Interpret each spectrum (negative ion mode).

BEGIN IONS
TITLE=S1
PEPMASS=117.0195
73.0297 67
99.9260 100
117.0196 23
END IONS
Ion formula C4H5O4-; adduct and structure open. The spectrum may be mixed. RT = 13.4 min CE 77.

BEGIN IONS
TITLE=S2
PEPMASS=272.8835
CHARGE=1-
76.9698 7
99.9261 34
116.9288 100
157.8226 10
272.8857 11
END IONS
Reads as inorganic or metal-containing ion. This scan alone may not settle the call. Estimated probability 0.78. RT = 13.3 min CE 77.

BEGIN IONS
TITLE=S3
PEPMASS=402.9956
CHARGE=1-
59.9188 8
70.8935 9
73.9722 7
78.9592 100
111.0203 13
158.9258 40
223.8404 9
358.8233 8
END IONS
Likely Uridine 5'-diphosphate, O=c1ccn(C2OC(COP(=O)(O)OP(=O)(O)O)C(O)C2O)c(=O)[nH]1 (C9H14N2O12P2, [M-H]-). Class: Pyrimidine nucleotides. Estimated probability 0.71. RT = 13.3 min CE 77.
Candidates for C9H14N2O12P2 [M-H]-, with the chance of each: Uridine 5'-diphosphate, O=c1ccn(C2OC(COP(=O)(O)OP(=O)(O)O)C(O)C2O)c(=O)[nH]1 (71%); not listed (29%)
Peaks: 78.9592: O3P- metaphosphate; 111.0203: C4H3N2O2- from *n1ccc(=O)[nH]c1=O

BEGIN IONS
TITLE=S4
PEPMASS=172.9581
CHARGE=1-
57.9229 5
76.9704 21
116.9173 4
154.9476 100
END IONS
Tentative composition C2H5O5S2-. This scan alone may not settle the call. Estimated probability 0.88. RT = 13.3 min CE 77.
Peaks: 76.9704: CHO2S- (CH4O3S lost); 154.9476: C2H3O4S2- (H2O lost)

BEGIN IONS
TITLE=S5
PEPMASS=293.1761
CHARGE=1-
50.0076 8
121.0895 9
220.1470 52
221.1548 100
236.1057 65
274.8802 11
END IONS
Ranked ion formulas (unconfirmed): C17H25O4- (score 0.84, explains 73%). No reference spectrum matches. RT = 13.3 min CE 77.

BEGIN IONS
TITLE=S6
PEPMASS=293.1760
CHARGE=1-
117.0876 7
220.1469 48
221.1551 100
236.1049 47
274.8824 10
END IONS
Ranked ion formulas (unconfirmed): C17H25O4- (score 0.90, explains 80%). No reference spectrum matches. RT = 13.4 min CE 77.

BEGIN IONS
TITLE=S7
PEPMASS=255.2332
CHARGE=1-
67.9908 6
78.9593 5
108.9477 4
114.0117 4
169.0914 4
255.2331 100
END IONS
Tentative composition C16H31O2-. RT = 13.3 min CE 77.

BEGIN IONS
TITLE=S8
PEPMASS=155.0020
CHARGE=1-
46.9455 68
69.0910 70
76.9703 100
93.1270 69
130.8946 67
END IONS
Tentative composition C3H7O5S-. RT = 13.3 min CE 77.

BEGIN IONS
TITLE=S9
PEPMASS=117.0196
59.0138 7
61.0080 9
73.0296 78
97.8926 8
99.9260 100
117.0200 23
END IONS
Ion formula C4H5O4-; adduct and structure open. The spectrum may be mixed. RT = 13.3 min CE 77.

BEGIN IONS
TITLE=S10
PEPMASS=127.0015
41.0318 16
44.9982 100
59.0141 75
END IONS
Reads as salt cluster ion (C3H4O4Na-). Estimated probability 0.97. RT = 13.4 min CE 77.

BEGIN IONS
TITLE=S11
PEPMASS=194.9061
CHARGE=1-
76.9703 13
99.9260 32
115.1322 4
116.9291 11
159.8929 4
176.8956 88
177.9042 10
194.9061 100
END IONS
Reads as inorganic or metal-containing ion. Estimated probability 0.80. RT = 13.3 min CE 77.

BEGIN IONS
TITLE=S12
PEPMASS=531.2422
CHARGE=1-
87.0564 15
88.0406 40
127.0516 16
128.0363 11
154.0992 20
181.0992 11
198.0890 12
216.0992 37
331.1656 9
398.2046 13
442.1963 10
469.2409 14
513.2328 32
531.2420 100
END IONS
[M-H]- of C21H36N6O10; a weak lead is CC(N)C(=O)NC(CCC(=O)NC(CCCC(N)C(=O)O)C(=O)NC(C)C(=O)NC(C)C(=O)O)C(=O)O or something close to it. Class: Carboxylic acids and derivatives. Estimated probability 0.51. RT = 13.4 min CE 77.
Candidates for C21H36N6O10 [M-H]-, with the chance of each: CC(N)C(=O)NC(CCC(=O)NC(CCCC(N)C(=O)O)C(=O)NC(C)C(=O)NC(C)C(=O)O)C(=O)O (26%); not listed (74%)
Peaks: 87.0564: C3H7N2O-; 88.0406: C3H6NO2-; 127.0516: C5H7N2O2-; 128.0363: C5H6NO3-; 154.0992: C7H12N3O-; 181.0992: C9H13N2O2-; 198.0890: C8H12N3O3-; 216.0992: C8H14N3O4-; 469.2409: C20H33N6O7- (CH2O3 lost); 513.2328: C21H33N6O9- (H2O lost); 531.2420: precursor

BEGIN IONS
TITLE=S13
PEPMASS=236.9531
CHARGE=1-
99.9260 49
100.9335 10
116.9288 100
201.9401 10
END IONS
Reads as inorganic or metal-containing ion. This scan alone may not settle the call. Estimated probability 0.78. RT = 13.4 min CE 77.

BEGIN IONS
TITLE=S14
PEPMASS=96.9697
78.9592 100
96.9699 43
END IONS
Tentative composition CH2ClO3-. Estimated probability 0.84. RT = 13.3 min CE 77.
Candidates for CH3ClO3 [M-H]-, with the chance of each: chloromethanetriol, OC(O)(O)Cl (26%); not listed (74%)
Peaks: 78.9592: CClO2- (H2O lost); 96.9699: precursor

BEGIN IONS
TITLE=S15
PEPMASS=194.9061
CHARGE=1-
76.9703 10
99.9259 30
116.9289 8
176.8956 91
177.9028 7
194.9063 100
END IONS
Reads as inorganic or metal-containing ion. Estimated probability 0.80. RT = 13.4 min CE 77.

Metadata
Acquired on: Thermo Orbitrap Exploris 240
Run type: pooled QC
This injection: material: Bacterial cells
Study: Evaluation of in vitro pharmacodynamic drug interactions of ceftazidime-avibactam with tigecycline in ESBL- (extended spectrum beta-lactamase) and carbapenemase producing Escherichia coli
